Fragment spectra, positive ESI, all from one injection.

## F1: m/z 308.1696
86.0965 3% "C5H12N+" | 87.1000 2% | 97.0317 5% | 99.0454 2% "C5H7O2+" | 106.0470 3% | 111.0365 2% | 120.0798 3% "C8H10N+ loss of C6H12N4O3" | 129.1037 2% "C6H13N2O+ loss of C8H9N3O2" | 131.0837 2% "C10H11+ loss of C4H11N5O3" | 136.0673 6% | 152.0599 2% | 159.0742 2% | 166.0592 2% "C7H8N3O2+ loss of C7H14N2O" | 166.0984 2% "C8H12N3O+ loss of C6H10N2O2" | 167.1155 4% | 170.0822 2% "C8H12NO3+ loss of C6H10N4" | 182.0798 2% "C9H12NO3+ loss of C5H10N4" | 183.1465 2% | 187.1449 3% "C9H19N2O2+ loss of C5H3N3O" | 195.1118 36% "C10H15N2O2+ loss of C4H7N3O" | 197.1057 2% "C13H13N2+ loss of CH9N3O3" | 207.1236 2% "C10H15N4O+ loss of C4H7NO2" | 208.0754 2% | 211.1090 7% "C10H15N2O3+ loss of C4H7N3" | 213.0808 2% | 214.1353 2% "C13H16N3+ loss of CH6N2O3" | 227.1095 3% | 244.1638 6% | 249.1369 2% "C12H17N4O2+ loss of C2H5NO" | 260.1384 2% | 263.1519 2% "C13H19N4O2+ loss of CH3NO" | 266.0754 2% | 266.1235 2% "C11H16N5O3+ loss of C3H6" | 269.0789 2% | 291.1273 2% | 308.1718 100% "C14H22N5O3+ precursor"
-> Ion formula probably C14H22N5O3+. This scan alone may not settle the call. (p = 0.71). tR 0.8 min.

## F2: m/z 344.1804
102.0547 3% "C4H8NO2+" | 110.0728 1% | 116.0720 3% "C5H10NO2+" | 118.0862 3% "C5H12NO2+" | 129.0995 3% | 173.1302 2% | 183.1111 13% "C9H15N2O2+ loss of C6H11NO4" | 185.1629 2% "C10H21N2O+ loss of C5H5NO5" | 187.1051 8% | 187.1449 2% "C9H19N2O2+ loss of C6H7NO4" | 199.1066 16% "C9H15N2O3+ loss of C6H11NO3" | 200.1027 2% "C8H14N3O3+ loss of C7H12O3" | 201.1226 5% "C9H17N2O3+ loss of C6H9NO3" | 211.1011 2% | 212.0984 1% | 213.0878 2% "C9H13N2O4+ loss of C6H13NO2" | 213.1627 2% | 215.1371 2% "C10H19N2O3+ loss of C5H7NO3" | 226.1043 2% "C6H16N3O6+ loss of C9H10" | 227.1014 32% "C10H15N2O4+ loss of C5H11NO2" | 228.1015 4% "C14H14NO2+ loss of CH12N2O4" | 228.1284 2% | 229.1160 19% "C10H17N2O4+ loss of C5H9NO2" | 230.1116 4% "C9H16N3O4+ loss of C6H10O2" | 231.1187 2% | 244.1643 2% "C11H22N3O3+ loss of C4H4O3" | 245.1101 2% "C10H17N2O5+ loss of C5H9NO" | 245.1655 2% | 246.1329 2% "C11H20NO5+ loss of C4H6N2O" | 247.1260 4% "C10H19N2O5+ loss of C5H7NO" | 326.1651 1% | 327.1703 1% | 328.1860 2% | 344.1792 100% "C15H26N3O6+ precursor"
-> [M+H]+ of C15H25N3O6; a weak lead is Pro-Glu-Val, CC(C)C(NC(=O)C(CCC(=O)O)NC(=O)C1CCCN1)C(=O)O or something close to it. Class: Carboxylic acids and derivatives. (p = 0.59). tR 0.8 min.
Possible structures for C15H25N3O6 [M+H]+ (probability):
Pro-Glu-Val, CC(C)C(NC(=O)C(CCC(=O)O)NC(=O)C1CCCN1)C(=O)O: 59%
something else: 41%

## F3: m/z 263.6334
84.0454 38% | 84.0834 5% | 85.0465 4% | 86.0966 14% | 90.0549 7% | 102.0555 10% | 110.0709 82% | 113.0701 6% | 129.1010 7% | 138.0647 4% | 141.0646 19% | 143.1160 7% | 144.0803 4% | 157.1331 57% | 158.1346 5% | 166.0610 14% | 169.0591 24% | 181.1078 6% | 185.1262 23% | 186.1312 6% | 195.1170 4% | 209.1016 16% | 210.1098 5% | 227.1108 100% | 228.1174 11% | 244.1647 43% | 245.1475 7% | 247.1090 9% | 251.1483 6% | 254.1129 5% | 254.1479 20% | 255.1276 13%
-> No confident formula. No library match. tR 0.8 min.

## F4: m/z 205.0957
146.0596 13% "C9H8NO+ loss of C2H5NO" | 188.0684 100% "C11H10NO2+ loss of NH3" | 189.0721 11% | 205.0953 23% "C11H13N2O2+ precursor"
-> Likely Tryptophan, NC(Cc1c[nH]c2ccccc12)C(=O)O (C11H12N2O2, [M+H]+). (p = 0.83). tR 0.9 min.
Possible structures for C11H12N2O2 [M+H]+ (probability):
Tryptophan, NC(Cc1c[nH]c2ccccc12)C(=O)O: 83%
something else: 17%

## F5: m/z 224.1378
84.0383 1% | 86.0988 3% | 115.0850 1% "C5H11N2O+ loss of C6H7NO" | 120.0784 5% "C3H10N3O2+ loss of C8H8" | 123.0920 6% "C7H11N2+ loss of C4H7NO2" | 135.0928 5% "C8H11N2+ loss of C3H7NO2" | 136.0934 1% | 161.1062 4% "C10H13N2+ loss of CH5NO2" | 163.1183 1% | 164.1321 1% | 166.0835 8% | 167.0871 2% | 171.1126 1% "C8H15N2O2+ loss of C3H3N" | 173.1299 1% | 177.1014 8% "C10H13N2O+ loss of CH5NO" | 178.0833 2% | 178.1325 21% "C10H16N3+ loss of CH2O2" | 179.0815 1% "C9H11N2O2+ loss of C2H7N" | 179.1174 7% "C10H15N2O+ loss of CH3NO" | 180.1221 1% | 189.1001 3% "C11H13N2O+ loss of H2O + NH3" | 207.1112 7% "C11H15N2O2+ loss of NH3" | 208.1164 1% | 224.1369 100% "C11H18N3O2+ precursor"
-> Likely formula C11H17N3O2 ([M+H]+, ion C11H18N3O2+). (p = 0.73). tR 0.9 min.

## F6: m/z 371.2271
84.0792 1% "C5H10N+" | 116.0733 1% | 127.0783 1% | 129.0646 1% "C5H9N2O2+" | 129.1030 4% "C6H13N2O+" | 130.0508 1% "C5H8NO3+" | 130.0872 5% "C6H12NO2+" | 147.1089 6% | 156.0762 1% "C6H10N3O2+" | 169.1303 1% | 173.0909 1% "C7H13N2O3+ loss of C10H18N2O2" | 183.1184 1% "C14H15+ loss of C3H16N4O5" | 187.1017 1% | 188.0688 1% | 197.1276 12% "C10H17N2O2+ loss of C7H14N2O3" | 203.1089 1% | 205.0946 2% | 208.1101 1% | 215.1011 1% "C9H15N2O4+ loss of C8H16N2O" | 215.1345 3% | 219.1330 1% "C9H19N2O4+ loss of C8H12N2O" | 225.1140 1% | 227.0945 1% | 229.1144 1% | 235.1089 1% | 242.1384 1% "C12H20NO4+ loss of C5H11N3O" | 253.1251 1% | 258.1412 1% | 260.1993 2% | 262.2037 1% | 268.1584 1% | 270.1745 1% | 354.1153 1% | 354.1830 1% | 355.2055 1% | 371.2257 100% "C17H31N4O5+ precursor"
-> Ion formula probably C17H31N4O5+. This scan alone may not settle the call. (p = 0.78). tR 0.9 min.

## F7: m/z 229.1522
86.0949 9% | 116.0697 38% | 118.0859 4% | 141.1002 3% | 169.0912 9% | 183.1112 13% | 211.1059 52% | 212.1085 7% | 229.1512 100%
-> Precursor loses C2H6O to 183.1112. Low-mass fragments fit 118.0859 C5H12NO2+, 116.0697 C5H10NO2+, 86.0949 C5H12N+. No confident formula. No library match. tR 0.9 min.

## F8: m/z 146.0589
100.9354 2% | 118.0646 46% "C8H8N+ loss of CO" | 119.0526 4% | 119.0689 8% | 130.0515 4% | 146.0595 100% "C9H8NO+ precursor"
-> The ion is C9H8NO+. This scan alone may not settle the call. (p = 0.97). tR 1.0 min.

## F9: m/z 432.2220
146.0594 5% "C9H8NO+" | 188.0691 100% "C11H10NO2+" | 189.0721 15% | 205.0958 99% "C11H13N2O2+" | 206.0983 12%
-> [M+H]+ of C21H29N5O5; a weak lead is CC(C)CC(NC(=O)C(N)CC(N)=O)C(=O)NC(Cc1c[nH]c2ccccc12)C(=O)O or something close to it. (p = 0.52). tR 1.0 min.
Possible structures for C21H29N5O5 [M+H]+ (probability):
CC(C)CC(NC(=O)C(N)CC(N)=O)C(=O)NC(Cc1c[nH]c2ccccc12)C(=O)O: 23%
CCC(C)C(NC(=O)C(N)CC(N)=O)C(=O)NC(Cc1c[nH]c2ccccc12)C(=O)O: 7%
something else: 70%

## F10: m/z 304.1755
86.0959 2% "C5H12N+" | 159.1127 6% "C7H15N2O2+ loss of C8H7N3" | 172.0739 2% | 173.0911 5% | 175.0878 4% "C10H11N2O+ loss of C5H11N3O" | 185.1593 7% | 187.1076 8% | 189.1243 3% | 200.1006 3% | 205.0930 3% | 213.1576 9% | 214.1611 3% | 217.1308 12% | 244.1402 2% | 245.0756 2% | 245.1257 52% "C14H17N2O2+ loss of CH5N3" | 246.1313 8% | 287.1541 5% | 302.2032 3% | 304.1741 100% "C15H22N5O2+ precursor"
-> Likely formula C15H21N5O2 ([M+H]+, ion C15H22N5O2+). (p = 0.76). tR 1.0 min.
Possible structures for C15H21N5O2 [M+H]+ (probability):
N=C(N)NCCCC1NC(=O)C(Cc2ccccc2)NC1=O: 43%
something else: 57%

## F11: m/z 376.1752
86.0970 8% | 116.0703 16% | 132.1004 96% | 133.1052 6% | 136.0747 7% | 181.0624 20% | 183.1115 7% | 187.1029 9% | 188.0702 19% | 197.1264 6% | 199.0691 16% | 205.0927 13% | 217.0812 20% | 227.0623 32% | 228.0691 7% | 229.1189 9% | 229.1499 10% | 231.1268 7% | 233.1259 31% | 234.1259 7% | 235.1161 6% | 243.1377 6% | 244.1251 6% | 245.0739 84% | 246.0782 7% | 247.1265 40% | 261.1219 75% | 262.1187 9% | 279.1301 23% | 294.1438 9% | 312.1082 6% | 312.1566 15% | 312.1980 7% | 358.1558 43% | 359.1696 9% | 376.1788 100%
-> Precursor loses CH2O2 + H2O to 312.1566. Low-mass fragments fit 116.0703 C5H10NO2+, 86.0970 C5H12N+. No confident formula. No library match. tR 1.0 min.

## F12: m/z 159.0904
90.9324 1% | 114.0811 1% | 119.0700 2% | 130.0604 3% | 132.0810 11% "C9H10N+ loss of HCN" | 142.0491 2% | 143.0606 1% "C9H7N2+ loss of CH4" | 146.0531 1% | 159.0900 100% "C10H11N2+ precursor"
-> Likely formula C10H10N2 ([M+H]+, ion C10H11N2+). (p = 0.84). tR 1.1 min.
Possible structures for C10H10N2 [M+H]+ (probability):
2-methyl-2,3-dihydro-1H-indole-3-carbonitrile, CC1Nc2ccccc2C1C#N: 14%
3-methyl-1,2-dihydroindole-3-carbonitrile, CC1(C#N)CNc2ccccc21: 5%
1,2,3,4-tetrahydroquinoline-2-carbonitrile, N#CC1CCc2ccccc2N1: 3%
something else: 78%

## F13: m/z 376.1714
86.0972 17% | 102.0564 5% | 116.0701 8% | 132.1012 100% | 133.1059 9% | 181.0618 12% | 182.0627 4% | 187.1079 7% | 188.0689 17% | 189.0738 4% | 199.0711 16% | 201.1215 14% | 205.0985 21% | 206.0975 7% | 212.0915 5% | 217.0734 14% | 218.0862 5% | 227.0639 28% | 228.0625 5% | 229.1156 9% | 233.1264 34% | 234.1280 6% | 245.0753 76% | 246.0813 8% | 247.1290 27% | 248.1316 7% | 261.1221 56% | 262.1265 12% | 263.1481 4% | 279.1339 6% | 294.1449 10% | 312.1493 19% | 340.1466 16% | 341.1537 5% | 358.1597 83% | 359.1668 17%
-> Precursor loses H2O to 358.1597, C5H7NO3 to 247.1290. Low-mass fragments fit 116.0701 C5H10NO2+, 86.0972 C5H12N+. No confident formula. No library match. tR 1.1 min.

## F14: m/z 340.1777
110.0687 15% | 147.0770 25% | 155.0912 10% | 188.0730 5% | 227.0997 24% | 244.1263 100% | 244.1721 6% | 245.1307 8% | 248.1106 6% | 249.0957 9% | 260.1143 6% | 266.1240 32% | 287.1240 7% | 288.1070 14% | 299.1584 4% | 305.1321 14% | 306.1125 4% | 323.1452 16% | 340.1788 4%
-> Ion formula probably C18H22N5O2+. This scan alone may not settle the call. Some main peaks are unassigned, so the spectrum may be mixed. tR 1.1 min.

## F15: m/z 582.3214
129.0764 2% "C4H9N4O+" | 129.1019 18% "C6H13N2O+" | 130.1026 1% | 188.0659 1% | 205.0949 3% | 212.0992 2% | 215.1356 16% | 216.1425 2% | 217.0784 2% | 222.1265 1% "C16H16N+" | 227.0665 1% | 233.1283 1% "C13H17N2O2+" | 240.0948 3% | 240.1324 9% | 241.1335 1% | 244.1293 1% | 245.0720 2% | 247.1504 1% | 254.1509 1% | 333.1461 1% "C17H21N2O5+" | 343.2266 3% | 351.1693 3% "C16H23N4O5+" | 352.1674 2% "C13H26N3O8+" | 358.1595 1% "C15H24N3O7+" | 359.1472 2% | 368.1933 3% "C16H26N5O5+" | 376.1683 10% | 377.1649 2% "C14H25N4O8+" | 378.1698 1% | 447.2139 1% | 465.2376 3% "C22H33N4O7+ loss of C4H11N3O" | 466.2500 2% | 484.2380 1% "C21H34N5O8+ loss of C5H10N2" | 564.3120 1% "C26H42N7O7+ loss of H2O" | 565.3057 1% | 582.3214 100% "C26H44N7O8+ precursor"
-> Likely formula C26H43N7O8 ([M+H]+, ion C26H44N7O8+). (p = 0.83). tR 1.1 min.
Possible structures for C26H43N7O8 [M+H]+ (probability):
CC(C)C(NC(=O)C1CCCN1C(=O)C(CCCCN)NC(=O)C(CCC(N)=O)NC(=O)C1CCC(=O)N1)C(=O)O (in silico): 15%
something else: 85%

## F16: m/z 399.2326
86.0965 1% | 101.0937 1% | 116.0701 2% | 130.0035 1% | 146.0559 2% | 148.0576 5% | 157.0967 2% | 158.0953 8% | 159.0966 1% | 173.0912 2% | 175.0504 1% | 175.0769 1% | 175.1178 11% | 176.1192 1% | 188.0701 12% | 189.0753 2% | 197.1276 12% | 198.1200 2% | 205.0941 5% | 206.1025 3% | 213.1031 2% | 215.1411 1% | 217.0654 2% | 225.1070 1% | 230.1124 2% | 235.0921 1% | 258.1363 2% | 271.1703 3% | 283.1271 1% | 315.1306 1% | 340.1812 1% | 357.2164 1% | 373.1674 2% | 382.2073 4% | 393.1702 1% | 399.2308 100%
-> Precursor loses NH3 to 382.2073. Low-mass fragments fit 116.0701 C5H10NO2+, 86.0965 C5H12N+. No confident formula. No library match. tR 1.1 min.

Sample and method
Species: Staphylococcus warneri
MS platform: maXis
Preparation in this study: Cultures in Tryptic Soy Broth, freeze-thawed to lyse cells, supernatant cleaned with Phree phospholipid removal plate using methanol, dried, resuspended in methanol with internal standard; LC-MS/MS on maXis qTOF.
Run details: material: bacterial culture supernatant extract; medium: Tryptic Soy Broth; extract: methanol; setting: healthy human skin isolate
Project: Staphylococcus healthy skin isolates
Repository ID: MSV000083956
